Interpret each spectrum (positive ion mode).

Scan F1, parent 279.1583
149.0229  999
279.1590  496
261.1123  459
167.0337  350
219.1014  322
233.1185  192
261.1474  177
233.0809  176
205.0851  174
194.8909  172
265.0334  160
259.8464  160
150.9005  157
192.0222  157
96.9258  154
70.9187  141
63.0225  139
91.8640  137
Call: C16H23O4+; most likely C16H22O4 as [M+H]+. No structure assigned. Class: Benzene and substituted derivatives. Estimated probability 0.78. It comes off at 0.1 min.
Possible structures for C16H22O4 [M+H]+ (probability): MEHP, CCCCC(CC)COC(=O)c1ccccc1C(=O)O: 0.04; Dibutyl phthalate, CCCCOC(=O)c1ccccc1C(=O)OCCCC: 0.04; Diisobutyl phthalate, CC(C)COC(=O)c1ccccc1C(=O)OCC(C)C: 0.03; not listed: 0.89
Fragment ions: 63.0225 = C5H3+; 149.0229 = C8H5O3+; 167.0337 = C8H7O4+; 205.0851 = C12H13O3+ (loss of C4H10O); 219.1014 = C13H15O3+ (loss of C3H8O); 261.1474 = C16H21O3+ (loss of H2O); 279.1590 = C16H23O4+ (precursor)

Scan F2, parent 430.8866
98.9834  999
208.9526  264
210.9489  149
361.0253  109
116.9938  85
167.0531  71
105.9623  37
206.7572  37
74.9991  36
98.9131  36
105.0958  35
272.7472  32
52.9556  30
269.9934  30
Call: Likely inorganic or metal-containing ion. Estimated probability 0.80. It comes off at 0.1 min.

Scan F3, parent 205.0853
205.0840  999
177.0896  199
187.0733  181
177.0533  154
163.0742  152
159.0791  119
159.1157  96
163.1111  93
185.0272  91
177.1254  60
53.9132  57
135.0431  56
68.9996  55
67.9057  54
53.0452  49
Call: C12H13O3+; most likely C12H12O3 as [M+H]+. No structure assigned. It comes off at 0.2 min.

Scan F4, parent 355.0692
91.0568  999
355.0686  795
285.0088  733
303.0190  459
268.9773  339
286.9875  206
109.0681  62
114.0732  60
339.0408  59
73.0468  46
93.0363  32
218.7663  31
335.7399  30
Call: Likely siloxane background ion. A better scan would help confirm this. Estimated probability 0.93. It comes off at 0.3 min.

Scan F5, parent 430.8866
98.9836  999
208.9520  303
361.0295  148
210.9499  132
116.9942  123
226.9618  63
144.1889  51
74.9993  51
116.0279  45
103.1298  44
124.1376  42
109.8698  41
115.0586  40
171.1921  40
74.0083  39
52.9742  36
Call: Likely inorganic or metal-containing ion. Estimated probability 0.80. It comes off at 0.5 min.

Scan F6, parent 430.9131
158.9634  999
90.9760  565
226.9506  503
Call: Likely salt cluster ion: C6H6O12Na7+. Estimated probability 0.84. It comes off at 0.6 min.

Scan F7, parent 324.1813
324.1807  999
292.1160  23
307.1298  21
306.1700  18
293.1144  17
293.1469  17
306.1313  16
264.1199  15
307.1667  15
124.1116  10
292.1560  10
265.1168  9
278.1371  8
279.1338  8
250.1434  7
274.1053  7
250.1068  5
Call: Tentative composition C17H26NO5+. A better scan would help confirm this. It comes off at 0.7 min.

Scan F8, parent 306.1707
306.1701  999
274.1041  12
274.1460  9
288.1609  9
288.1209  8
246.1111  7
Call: Tentative composition C17H24NO4+. A better scan would help confirm this. It comes off at 0.7 min.

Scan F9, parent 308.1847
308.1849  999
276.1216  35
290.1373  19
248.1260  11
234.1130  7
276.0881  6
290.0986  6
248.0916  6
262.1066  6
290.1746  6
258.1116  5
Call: Tentative composition C17H26NO4+. A better scan would help confirm this. It comes off at 0.7 min.

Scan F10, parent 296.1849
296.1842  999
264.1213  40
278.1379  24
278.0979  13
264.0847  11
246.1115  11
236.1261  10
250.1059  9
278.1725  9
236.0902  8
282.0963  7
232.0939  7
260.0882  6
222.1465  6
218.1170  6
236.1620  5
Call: Tentative composition C16H26NO4+. This ion alone may not settle the call. It comes off at 0.7 min.

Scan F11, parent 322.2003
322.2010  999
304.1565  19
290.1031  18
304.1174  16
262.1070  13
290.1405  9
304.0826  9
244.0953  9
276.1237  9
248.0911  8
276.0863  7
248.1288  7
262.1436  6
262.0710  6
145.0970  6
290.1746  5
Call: Tentative composition C18H28NO4+. A better scan would help confirm this. It comes off at 0.7 min.

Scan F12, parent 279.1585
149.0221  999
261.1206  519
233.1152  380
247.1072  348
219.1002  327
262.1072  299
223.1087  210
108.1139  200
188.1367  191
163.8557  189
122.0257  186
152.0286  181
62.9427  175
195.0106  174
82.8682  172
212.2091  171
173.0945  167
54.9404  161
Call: C16H23O4+; most likely C16H22O4 as [M+H]+. No structure assigned. It comes off at 0.8 min.

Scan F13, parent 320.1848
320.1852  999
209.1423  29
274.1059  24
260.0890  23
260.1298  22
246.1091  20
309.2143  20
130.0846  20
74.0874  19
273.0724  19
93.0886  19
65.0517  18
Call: Tentative composition C18H26NO4+. A better scan would help confirm this. It comes off at 0.8 min.

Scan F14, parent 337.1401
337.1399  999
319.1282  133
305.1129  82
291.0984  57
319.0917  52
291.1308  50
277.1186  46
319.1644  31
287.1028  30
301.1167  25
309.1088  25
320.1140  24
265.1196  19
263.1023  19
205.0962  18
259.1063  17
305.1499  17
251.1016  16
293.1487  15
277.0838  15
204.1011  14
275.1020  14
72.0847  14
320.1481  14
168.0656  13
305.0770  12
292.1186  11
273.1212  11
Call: Tentative composition C16H21N2O6+. Estimated probability 0.81. It comes off at 0.9 min.
Fragment ions: 168.0656 = C8H10NO3+; 204.1011 = C12H14NO2+; 205.0962 = C11H13N2O2+; 251.1016 = C12H15N2O4+ (loss of C4H6O2); 259.1063 = C14H15N2O3+ (loss of C2H6O3); 263.1023 = C13H15N2O4+ (loss of C3H6O2); 275.1020 = C14H15N2O4+ (loss of C2H6O2); 287.1028 = C15H15N2O4+ (loss of CH6O2); 293.1487 = C15H21N2O4+ (loss of CO2); 301.1167 = C16H17N2O4+ (loss of 2 H2O); 305.1129 = C15H17N2O5+ (loss of CH4O); 319.1282 = C16H19N2O5+ (loss of H2O); 337.1399 = C16H21N2O6+ (precursor)

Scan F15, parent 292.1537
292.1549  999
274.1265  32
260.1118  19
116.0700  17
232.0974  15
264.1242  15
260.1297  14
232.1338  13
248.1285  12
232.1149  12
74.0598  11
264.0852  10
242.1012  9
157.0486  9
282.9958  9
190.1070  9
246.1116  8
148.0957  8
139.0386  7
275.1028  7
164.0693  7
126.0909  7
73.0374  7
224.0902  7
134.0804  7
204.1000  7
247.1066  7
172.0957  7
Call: Tentative composition C16H22NO4+. It comes off at 0.9 min.

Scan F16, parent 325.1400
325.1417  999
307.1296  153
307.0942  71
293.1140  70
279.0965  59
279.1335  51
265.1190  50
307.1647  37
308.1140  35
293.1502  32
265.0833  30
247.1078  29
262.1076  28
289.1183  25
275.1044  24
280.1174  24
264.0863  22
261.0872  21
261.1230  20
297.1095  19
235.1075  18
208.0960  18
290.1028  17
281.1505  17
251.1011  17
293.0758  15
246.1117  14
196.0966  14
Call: Losses from the precursor: H2O to 307.1296, CH4O to 293.1140, CH2O2 to 279.1335, C2H4O2 to 265.1190. No confident formula. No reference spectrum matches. It comes off at 0.9 min.

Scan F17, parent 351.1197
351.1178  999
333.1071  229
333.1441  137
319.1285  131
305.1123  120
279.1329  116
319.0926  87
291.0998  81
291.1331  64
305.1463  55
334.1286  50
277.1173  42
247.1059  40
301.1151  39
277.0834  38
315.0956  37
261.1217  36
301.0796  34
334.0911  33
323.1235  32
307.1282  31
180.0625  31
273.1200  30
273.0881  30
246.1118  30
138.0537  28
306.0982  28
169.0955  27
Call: Tentative composition C19H20NaO5+. It comes off at 0.9 min.

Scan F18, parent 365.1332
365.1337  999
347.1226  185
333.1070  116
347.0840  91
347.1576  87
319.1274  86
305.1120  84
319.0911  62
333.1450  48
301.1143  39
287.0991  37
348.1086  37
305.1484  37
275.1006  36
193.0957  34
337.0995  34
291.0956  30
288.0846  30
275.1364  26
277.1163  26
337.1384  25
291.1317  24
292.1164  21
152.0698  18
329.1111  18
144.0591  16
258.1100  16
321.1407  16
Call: Losses from the precursor: H2O to 347.1226, CH4O to 333.1070, CH2O2 to 319.1274, C2H4O2 to 305.1120. Fragments with one fitting formula: 152.0698 C8H10NO2+. No confident formula. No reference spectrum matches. It comes off at 1.0 min.

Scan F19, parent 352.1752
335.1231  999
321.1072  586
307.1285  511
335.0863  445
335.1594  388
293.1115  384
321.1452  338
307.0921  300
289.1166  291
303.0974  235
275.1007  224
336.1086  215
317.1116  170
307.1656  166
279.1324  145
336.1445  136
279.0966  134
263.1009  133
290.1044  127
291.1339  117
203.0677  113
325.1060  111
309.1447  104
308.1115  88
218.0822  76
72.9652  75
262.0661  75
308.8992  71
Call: Likely metal adduct ion. Estimated probability 0.83. It comes off at 1.0 min.

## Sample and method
Source given for the study: environmental samples
Acquired on: Q Exactive
Setting: Station M, Pacific, deep water (>500 m)
Material: deep seawater dissolved organic matter
Dataset: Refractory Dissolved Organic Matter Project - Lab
